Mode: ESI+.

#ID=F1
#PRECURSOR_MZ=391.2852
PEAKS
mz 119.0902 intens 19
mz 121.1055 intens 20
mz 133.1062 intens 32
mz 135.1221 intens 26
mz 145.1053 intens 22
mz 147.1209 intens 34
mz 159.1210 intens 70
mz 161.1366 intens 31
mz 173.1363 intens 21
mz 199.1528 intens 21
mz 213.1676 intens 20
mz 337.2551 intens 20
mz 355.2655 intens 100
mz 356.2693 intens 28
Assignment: Losses from the precursor: 2 H2O to 355.2655, 3 H2O to 337.2551. The ion is C24H39O4+. A better scan would help confirm this. Some main peaks are unassigned, so the spectrum may be mixed. tR 5.1 min.

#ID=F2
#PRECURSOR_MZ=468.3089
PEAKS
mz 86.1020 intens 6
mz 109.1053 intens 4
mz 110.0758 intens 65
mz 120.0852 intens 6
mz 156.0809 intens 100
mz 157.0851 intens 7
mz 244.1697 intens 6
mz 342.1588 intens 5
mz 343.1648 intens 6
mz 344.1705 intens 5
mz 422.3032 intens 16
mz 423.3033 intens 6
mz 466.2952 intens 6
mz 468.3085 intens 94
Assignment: Losses from the precursor: CH2O2 to 422.3032. C24H42N3O6+; most likely C24H41N3O6 as [M+H]+. No structure assigned. A better scan would help confirm this. Estimated probability 0.74. tR 4.3 min.

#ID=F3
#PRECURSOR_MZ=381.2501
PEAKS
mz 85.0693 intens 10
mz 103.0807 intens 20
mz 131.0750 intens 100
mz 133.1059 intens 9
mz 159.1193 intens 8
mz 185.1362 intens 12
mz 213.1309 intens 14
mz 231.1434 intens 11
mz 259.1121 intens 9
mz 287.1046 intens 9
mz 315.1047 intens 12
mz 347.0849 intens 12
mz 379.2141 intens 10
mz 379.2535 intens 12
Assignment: Best ion formula, uncertain: C18H37O8+. This ion alone may not settle the call. Some main peaks are unassigned, so the spectrum may be mixed. tR 4.4 min.

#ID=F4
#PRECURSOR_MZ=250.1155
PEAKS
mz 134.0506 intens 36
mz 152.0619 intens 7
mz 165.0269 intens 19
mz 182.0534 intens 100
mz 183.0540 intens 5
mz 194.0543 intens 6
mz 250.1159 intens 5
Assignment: Losses from the precursor: C5H8 to 182.0534. Best ion formula, uncertain: C11H16N5S+. A better scan would help confirm this. Some main peaks are unassigned, so the spectrum may be mixed. tR 4.7 min.

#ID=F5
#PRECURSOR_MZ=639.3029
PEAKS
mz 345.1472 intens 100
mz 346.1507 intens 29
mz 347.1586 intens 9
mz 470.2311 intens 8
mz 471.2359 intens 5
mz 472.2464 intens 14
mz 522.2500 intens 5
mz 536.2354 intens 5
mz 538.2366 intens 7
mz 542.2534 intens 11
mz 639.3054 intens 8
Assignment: Best ion formula, uncertain: C33H43N4O9+. A better scan would help confirm this. Estimated probability 0.73. tR 4.3 min.

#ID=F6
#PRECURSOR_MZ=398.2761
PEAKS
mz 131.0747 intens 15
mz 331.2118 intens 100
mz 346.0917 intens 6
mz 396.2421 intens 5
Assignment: C18H40NO8+; most likely C18H36O8 as [M+NH4]+. No structure assigned. This ion alone may not settle the call. Estimated probability 0.77. tR 4.5 min.

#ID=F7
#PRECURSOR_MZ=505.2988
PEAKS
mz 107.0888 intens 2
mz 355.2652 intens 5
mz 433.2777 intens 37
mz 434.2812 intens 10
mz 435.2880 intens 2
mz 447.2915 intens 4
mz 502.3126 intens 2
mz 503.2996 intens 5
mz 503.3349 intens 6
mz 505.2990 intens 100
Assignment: Formula candidates: C32H41O5+ 0.27. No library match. tR 4.9 min.

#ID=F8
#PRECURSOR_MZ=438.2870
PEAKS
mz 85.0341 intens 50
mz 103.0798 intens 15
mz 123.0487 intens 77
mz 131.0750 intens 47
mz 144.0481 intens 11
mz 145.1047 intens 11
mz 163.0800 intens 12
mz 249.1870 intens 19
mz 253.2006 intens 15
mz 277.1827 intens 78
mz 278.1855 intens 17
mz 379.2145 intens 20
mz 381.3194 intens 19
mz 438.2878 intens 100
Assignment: Losses from the precursor: C3H9N to 379.2145. Best ion formula, uncertain: C24H40NO6+. A better scan would help confirm this. tR 4.8 min.

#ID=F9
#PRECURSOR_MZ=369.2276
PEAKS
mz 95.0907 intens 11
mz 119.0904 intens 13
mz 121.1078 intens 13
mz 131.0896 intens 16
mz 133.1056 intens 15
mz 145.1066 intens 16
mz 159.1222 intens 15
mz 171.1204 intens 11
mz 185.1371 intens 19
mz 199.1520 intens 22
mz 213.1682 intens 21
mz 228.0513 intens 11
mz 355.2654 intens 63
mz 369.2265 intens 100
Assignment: Best ion formula, uncertain: C18H34NaO6+. This ion alone may not settle the call. Some main peaks are unassigned, so the spectrum may be mixed. tR 4.8 min.

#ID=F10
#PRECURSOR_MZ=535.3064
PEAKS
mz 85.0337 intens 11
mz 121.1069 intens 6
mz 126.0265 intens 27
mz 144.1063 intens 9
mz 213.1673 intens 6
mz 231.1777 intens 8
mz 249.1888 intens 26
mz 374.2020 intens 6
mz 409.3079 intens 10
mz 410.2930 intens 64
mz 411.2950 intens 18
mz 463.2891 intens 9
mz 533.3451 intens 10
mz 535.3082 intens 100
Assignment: Main product ions: 463.2891 C22H43N2O6S+, 409.3079 C23H41N2O4+, 374.2020 C18H32NO5S+, 213.1673 C13H25S+. Best ion formula, uncertain: C25H47N2O8S+. Estimated probability 0.64. tR 4.6 min.
Structure candidates for C25H46N2O8S [M+H]+, most likely first: C[N+](C)(C)CC(CC(=O)[O-])OC(=O)CCCCCCCC=CCCCCCC(=O)NCCS(=O)(=O)O (in silico): 0.22; something else: 0.78

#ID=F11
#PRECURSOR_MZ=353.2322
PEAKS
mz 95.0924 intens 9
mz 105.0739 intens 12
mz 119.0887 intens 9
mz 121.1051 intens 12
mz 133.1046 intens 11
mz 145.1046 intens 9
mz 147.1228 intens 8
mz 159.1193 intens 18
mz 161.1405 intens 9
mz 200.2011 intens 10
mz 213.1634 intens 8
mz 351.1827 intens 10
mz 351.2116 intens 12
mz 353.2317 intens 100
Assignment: The ion is C20H33O5+. A better scan would help confirm this. tR 4.9 min.

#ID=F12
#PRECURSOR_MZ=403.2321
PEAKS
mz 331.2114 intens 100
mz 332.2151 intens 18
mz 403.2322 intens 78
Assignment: C18H36NaO8+; most likely C18H36O8 as [M+Na]+. No structure assigned. Estimated probability 0.85. tR 4.4 min.
Structure candidates for C18H36O8 [M+Na]+, most likely first: CC(O)COC(C)COC(C)COC(C)COC(C)COCCC(=O)O: 0.30; CCC(C)COCCOCCOCCOCCOCCOCCC(=O)O: 0.12; CC(O)COC(C)COC(C)COC(C)COC(C)COC(C)C(=O)O (in silico): 0.03; something else: 0.55

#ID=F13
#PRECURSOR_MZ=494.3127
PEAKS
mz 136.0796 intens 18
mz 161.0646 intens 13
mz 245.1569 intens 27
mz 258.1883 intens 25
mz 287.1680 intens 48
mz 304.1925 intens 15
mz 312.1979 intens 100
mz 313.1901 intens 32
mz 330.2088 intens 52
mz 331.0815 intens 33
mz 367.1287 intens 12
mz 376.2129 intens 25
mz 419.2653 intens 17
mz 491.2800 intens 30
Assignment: Best ion formula, uncertain: C27H44NO7+. The call may need more than this one scan. Estimated probability 0.55. tR 4.7 min.

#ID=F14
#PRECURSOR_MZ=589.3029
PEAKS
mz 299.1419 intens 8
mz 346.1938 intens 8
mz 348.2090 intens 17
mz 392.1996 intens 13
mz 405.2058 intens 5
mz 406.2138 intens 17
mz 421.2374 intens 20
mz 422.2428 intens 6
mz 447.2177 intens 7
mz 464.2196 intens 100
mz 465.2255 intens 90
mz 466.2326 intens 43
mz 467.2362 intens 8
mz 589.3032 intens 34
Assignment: C33H41N4O6+; most likely C33H40N4O6 as [M+H]+. No structure assigned. Estimated probability 0.87. tR 4.8 min.
Structure candidates for C33H40N4O6 [M+H]+, most likely first: CC=C1C(=CC2=NC(=Cc3[nH]c(CC4NC(=O)C(CC)=C4C)c(C)c3CCC(=O)O)C(CCC(=O)O)=C2C)NC(=O)C1C (in silico): 0.13; something else: 0.87

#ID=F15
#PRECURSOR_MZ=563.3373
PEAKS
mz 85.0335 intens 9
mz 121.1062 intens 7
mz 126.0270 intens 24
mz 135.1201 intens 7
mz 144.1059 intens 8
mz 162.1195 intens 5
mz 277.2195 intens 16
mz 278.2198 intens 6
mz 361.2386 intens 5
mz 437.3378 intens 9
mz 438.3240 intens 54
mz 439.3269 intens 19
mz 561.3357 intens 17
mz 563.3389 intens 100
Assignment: Fragments: 437.3378 C25H45N2O4+, 361.2386 C17H33N2O6+. Best ion formula, uncertain: C27H51N2O8S+. Estimated probability 0.72. tR 5.1 min.
Structure candidates for C27H50N2O8S [M+H]+, most likely first: C[N+](C)(C)CC(CC(=O)[O-])OC(=O)CCCCCCCC=CCCCCCCCC(=O)NCCS(=O)(=O)O (in silico): 0.18; something else: 0.82

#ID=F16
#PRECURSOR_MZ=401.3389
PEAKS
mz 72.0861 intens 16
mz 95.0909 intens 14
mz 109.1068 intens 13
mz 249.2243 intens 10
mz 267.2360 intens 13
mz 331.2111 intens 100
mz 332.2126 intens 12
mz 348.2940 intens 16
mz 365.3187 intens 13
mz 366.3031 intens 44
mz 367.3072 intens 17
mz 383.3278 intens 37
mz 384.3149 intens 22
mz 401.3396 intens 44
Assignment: Losses from the precursor: NH3 to 384.3149, H2O to 383.3278, H2O + NH3 to 366.3031, 2 H2O to 365.3187. C22H45N2O4+; most likely C22H44N2O4 as [M+H]+. No structure assigned. Estimated probability 0.91. tR 4.7 min.

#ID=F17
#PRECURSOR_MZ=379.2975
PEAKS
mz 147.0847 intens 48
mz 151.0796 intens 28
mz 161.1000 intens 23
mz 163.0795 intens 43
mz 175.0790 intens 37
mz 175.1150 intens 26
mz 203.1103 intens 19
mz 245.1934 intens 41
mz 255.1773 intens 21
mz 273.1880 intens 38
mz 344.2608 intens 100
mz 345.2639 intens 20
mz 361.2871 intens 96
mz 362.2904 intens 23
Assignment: Losses from the precursor: H2O to 361.2871, H2O + NH3 to 344.2608. Best ion formula, uncertain: C22H39N2O3+. A better scan would help confirm this. Some main peaks are unassigned, so the spectrum may be mixed. tR 5.0 min.

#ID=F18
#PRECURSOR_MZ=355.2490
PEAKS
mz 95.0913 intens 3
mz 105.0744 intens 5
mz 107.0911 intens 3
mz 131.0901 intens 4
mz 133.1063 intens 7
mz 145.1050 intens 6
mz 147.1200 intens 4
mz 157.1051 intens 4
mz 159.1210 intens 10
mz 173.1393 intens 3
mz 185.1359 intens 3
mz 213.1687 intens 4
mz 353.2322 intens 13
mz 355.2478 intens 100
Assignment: Best ion formula, uncertain: C20H35O5+. tR 4.8 min.

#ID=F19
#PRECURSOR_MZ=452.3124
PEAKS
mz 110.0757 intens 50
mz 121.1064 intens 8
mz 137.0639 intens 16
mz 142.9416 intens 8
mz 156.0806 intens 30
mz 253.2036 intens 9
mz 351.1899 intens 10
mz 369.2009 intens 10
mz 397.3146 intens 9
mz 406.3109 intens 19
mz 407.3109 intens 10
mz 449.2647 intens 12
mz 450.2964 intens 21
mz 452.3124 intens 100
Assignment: The ion is C24H42N3O5+. A better scan would help confirm this. tR 4.5 min.

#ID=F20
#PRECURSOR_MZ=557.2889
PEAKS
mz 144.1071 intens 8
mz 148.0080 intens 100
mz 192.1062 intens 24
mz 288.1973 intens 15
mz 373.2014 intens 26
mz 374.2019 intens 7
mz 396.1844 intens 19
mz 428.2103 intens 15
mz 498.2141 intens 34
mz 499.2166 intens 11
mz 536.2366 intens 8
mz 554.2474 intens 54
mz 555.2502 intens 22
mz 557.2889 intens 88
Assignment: Losses from the precursor: C3H9N to 498.2141. Best ion formula, uncertain: C25H46N2NaO8S+. This ion alone may not settle the call. Estimated probability 0.62. tR 4.6 min.

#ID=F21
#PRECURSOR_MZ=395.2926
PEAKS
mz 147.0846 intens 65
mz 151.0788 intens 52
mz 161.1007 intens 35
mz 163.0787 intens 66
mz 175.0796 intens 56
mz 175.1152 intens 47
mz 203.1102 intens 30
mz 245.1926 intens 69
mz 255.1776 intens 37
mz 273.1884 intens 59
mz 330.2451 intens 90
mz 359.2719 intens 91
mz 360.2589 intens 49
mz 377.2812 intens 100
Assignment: Losses from the precursor: H2O to 377.2812, 2 H2O to 359.2719. No formula scored well. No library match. tR 4.9 min.

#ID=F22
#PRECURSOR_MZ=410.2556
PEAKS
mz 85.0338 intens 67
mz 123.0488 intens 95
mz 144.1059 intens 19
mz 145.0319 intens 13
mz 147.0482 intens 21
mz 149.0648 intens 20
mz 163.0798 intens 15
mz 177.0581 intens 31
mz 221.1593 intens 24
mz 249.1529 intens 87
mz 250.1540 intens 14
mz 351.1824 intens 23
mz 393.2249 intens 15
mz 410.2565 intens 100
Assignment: Losses from the precursor: C3H9N to 351.1824. Best ion formula, uncertain: C22H36NO6+. Some main peaks are unassigned, so the spectrum may be mixed. tR 4.3 min.

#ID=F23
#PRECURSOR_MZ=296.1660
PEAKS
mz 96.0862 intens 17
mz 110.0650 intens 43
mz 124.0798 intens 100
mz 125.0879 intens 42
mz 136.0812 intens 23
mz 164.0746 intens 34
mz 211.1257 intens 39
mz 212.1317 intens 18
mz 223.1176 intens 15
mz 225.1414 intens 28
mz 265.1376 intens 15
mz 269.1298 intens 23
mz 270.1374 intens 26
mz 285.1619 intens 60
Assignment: No formula scored well. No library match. tR 4.4 min.

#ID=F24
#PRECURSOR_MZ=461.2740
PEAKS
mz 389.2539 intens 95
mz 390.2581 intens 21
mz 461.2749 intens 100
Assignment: C21H42NaO9+; most likely C21H42O9 as [M+Na]+. No structure assigned. Estimated probability 0.78. tR 4.8 min.
Structure candidates for C21H42O9 [M+Na]+, most likely first: CC(O)COC(C)COC(C)COC(C)COC(C)COC(C)COCCC(=O)O: 0.24; CC(O)COC(C)COC(C)COC(C)COC(C)COC(C)COC(C)C(=O)O (in silico): 0.11; something else: 0.65

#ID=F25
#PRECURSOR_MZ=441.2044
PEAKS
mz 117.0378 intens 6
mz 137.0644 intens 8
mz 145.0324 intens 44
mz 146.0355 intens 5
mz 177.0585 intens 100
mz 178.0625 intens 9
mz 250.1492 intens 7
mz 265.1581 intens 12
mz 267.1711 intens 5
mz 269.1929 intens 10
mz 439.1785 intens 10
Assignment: Main product ions: 269.1929 C19H25O+, 267.1711 C14H23N2O3+. [M+H]+ of C24H28N2O6, probably Diferuloyl putrescine, COc1cc(C=CC(=O)NCCCCNC(=O)C=Cc2ccc(O)c(OC)c2)ccc1O. Estimated probability 0.80. tR 4.3 min.
Structure candidates for C24H28N2O6 [M+H]+, most likely first: Diferuloyl putrescine, COc1cc(C=CC(=O)NCCCCNC(=O)C=Cc2ccc(O)c(OC)c2)ccc1O: 0.80; something else: 0.20

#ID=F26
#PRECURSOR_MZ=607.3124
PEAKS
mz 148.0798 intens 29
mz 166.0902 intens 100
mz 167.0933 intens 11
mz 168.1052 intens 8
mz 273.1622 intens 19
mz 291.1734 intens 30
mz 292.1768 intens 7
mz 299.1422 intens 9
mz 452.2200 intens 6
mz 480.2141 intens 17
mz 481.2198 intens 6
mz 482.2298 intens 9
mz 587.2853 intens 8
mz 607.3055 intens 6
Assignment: Best ion formula, uncertain: C33H43N4O7+. Some main peaks are unassigned, so the spectrum may be mixed. tR 4.9 min.

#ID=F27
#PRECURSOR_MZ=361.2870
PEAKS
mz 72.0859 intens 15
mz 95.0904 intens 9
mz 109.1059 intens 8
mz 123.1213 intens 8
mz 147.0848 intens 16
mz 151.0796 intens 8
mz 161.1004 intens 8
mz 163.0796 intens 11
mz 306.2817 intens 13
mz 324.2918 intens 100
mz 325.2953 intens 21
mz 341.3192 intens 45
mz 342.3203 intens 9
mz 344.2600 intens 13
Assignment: Losses from the precursor: NH3 to 344.2600. The ion is C22H37N2O2+. A better scan would help confirm this. Some main peaks are unassigned, so the spectrum may be mixed. tR 5.1 min.

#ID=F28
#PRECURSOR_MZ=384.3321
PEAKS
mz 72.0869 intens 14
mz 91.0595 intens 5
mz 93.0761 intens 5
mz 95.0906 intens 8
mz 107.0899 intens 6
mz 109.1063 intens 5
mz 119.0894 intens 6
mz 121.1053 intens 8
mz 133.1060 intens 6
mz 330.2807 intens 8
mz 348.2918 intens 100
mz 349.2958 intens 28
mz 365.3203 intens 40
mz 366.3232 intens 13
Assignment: C22H43N2O3+; most likely C22H42N2O3 as [M+H]+. No structure assigned. The selected precursor is its M+1 isotope peak. Estimated probability 0.70. tR 5.1 min.

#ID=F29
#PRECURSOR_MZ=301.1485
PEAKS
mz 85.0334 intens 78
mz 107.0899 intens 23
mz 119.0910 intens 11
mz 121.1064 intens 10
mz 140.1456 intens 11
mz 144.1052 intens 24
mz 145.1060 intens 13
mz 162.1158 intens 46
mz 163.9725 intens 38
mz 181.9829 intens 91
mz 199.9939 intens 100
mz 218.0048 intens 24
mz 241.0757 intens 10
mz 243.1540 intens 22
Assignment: No formula scored well. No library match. tR 5.1 min.

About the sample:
Organism or sample type: Mus musculus
MS platform: impact
Infection phase: post
Time: day 7 post-infection
Treatment: uninfected control
Latitude and longitude as deposited: 32.84 N, 117.26 W
Method: LC-MS C18 positive ESI, maXis Impact
Health: healthy
Extract: 50% methanol
Material: feces
